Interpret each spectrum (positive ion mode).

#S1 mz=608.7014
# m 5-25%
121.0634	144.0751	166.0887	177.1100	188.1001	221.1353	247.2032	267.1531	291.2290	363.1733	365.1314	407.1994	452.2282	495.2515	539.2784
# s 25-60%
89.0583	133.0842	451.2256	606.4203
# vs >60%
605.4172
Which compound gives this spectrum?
By mass alone: 144.0751 C5H10N3O2+, 89.0583 C4H9O2+. Possible markers: 89.0583 (polyethylene glycol unit). tR 410 s.

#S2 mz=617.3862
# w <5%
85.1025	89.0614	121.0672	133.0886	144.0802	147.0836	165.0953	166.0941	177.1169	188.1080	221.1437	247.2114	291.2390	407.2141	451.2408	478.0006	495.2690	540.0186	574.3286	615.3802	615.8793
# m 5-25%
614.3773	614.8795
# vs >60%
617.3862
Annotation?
By mass alone: 89.0614 C4H9O2+, 85.1025 C6H13+. Possible markers: 89.0614 (polyethylene glycol unit). tR 417 s.

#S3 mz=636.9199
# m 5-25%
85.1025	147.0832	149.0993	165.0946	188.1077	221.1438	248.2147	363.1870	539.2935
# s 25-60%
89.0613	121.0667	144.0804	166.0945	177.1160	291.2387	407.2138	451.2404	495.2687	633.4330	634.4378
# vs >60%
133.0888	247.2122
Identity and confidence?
By mass alone: 89.0613 C4H9O2+, 85.1025 C6H13+. Possible markers: 89.0613 (polyethylene glycol unit). tR 418 s.

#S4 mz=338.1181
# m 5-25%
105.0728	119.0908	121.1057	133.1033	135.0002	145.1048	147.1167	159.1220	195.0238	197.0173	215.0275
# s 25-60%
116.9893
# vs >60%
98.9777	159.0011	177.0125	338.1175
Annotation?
Tentative formulas, best first: C15H20N3O4S+ 0.60. If right, neutral C15H19N3O4S, [M+H]+. Under C15H20N3O4S+: main product ions: 195.0238 C8H7N2O2S+, 177.0125 C8H5N2OS+, 147.1167 C11H15+, 119.0908 C6H15S+, 105.0728 C5H13S+. tR 463 s.

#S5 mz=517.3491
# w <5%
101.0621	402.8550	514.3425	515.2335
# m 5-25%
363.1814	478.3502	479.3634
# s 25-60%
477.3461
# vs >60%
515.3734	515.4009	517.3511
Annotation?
Best ion formula, uncertain: C29H50NaO6+. Another ion of the same compound would help confirm this. Much of the strong signal is not assigned to this ion. tR 484 s.

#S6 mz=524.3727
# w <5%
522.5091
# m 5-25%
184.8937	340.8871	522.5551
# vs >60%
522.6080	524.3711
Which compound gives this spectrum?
Best ion formula, uncertain: C26H55NO7P+. tR 545 s.

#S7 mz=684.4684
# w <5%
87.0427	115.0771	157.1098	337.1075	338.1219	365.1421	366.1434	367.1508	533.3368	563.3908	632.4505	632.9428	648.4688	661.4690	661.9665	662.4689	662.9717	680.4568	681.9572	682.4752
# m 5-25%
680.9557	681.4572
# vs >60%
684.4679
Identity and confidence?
By mass alone: 115.0771 C6H11O2+, 87.0427 C4H7O2+. tR 549 s.

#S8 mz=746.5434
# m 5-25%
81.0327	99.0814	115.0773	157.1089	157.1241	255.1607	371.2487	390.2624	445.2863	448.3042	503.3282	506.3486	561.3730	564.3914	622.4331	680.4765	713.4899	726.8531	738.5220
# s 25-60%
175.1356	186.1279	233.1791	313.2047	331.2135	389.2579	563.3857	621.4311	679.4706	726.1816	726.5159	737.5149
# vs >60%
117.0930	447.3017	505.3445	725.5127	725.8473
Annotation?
By mass alone: 157.1241 C9H17O2+, 117.0930 C6H13O2+, 115.0773 C6H11O2+. tR 565 s.

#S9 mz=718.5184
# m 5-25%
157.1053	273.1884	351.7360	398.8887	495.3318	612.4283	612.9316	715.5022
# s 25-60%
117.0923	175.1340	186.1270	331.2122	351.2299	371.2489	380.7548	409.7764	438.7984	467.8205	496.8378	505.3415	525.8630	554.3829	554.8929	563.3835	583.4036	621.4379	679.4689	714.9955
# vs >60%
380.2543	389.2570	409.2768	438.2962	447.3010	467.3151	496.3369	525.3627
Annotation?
Tentative formulas, best first: C42H73NO6P+ 0.12. tR 567 s.

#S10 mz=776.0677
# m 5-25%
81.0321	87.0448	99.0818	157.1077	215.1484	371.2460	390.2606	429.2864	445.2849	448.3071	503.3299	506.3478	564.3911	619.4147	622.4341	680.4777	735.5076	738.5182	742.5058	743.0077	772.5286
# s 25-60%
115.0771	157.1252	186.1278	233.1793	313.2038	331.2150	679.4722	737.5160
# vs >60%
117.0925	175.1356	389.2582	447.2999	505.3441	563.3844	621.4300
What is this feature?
By mass alone: 115.0771 C6H11O2+, 87.0448 C4H7O2+. tR 576 s.

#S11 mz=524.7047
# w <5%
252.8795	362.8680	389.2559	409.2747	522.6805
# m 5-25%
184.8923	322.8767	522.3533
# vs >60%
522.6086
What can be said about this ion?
Likely inorganic or metal-containing ion. (p = 0.80). tR 582 s.

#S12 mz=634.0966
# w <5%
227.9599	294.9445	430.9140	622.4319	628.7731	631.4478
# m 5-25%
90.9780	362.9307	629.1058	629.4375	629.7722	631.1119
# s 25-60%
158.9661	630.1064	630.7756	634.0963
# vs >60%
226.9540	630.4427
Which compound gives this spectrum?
Likely inorganic or metal-containing ion. (p = 0.80). tR 648 s.

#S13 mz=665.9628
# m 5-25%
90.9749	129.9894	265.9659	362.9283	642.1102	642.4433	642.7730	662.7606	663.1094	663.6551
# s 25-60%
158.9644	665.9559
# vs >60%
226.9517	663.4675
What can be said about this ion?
Likely inorganic or metal-containing ion. (p = 0.80). tR 717 s.

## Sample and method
Source: Homo sapiens
Instrument: impact
Material: Stool
Method: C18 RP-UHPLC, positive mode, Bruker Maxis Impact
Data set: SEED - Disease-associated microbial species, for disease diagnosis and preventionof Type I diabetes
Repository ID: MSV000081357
